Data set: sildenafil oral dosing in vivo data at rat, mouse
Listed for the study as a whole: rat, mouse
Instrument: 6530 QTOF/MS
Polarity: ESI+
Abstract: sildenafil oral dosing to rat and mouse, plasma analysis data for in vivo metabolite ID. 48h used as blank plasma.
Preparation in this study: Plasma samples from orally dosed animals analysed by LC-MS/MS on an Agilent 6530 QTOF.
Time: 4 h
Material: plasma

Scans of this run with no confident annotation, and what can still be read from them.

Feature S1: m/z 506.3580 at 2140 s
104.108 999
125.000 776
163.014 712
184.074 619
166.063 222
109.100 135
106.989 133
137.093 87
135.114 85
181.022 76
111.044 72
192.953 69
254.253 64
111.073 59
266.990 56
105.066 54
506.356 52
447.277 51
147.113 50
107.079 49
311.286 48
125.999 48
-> By mass alone: 111.044 C6H7O2+, 105.066 C3H9N2O2+.

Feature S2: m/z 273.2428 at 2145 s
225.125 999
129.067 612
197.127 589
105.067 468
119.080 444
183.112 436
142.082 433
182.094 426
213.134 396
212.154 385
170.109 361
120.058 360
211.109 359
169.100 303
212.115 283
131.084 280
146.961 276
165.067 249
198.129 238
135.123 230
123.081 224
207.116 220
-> No annotation.

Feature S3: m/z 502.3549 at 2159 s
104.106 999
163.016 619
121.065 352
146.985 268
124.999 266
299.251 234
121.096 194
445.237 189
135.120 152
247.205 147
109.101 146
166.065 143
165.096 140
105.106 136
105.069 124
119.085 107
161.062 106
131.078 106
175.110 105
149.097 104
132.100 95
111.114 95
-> By mass alone: 149.097 C10H13O+, 121.065 C8H9O+, 119.085 C9H11+, 109.101 C8H13+, 105.069 C8H9+.
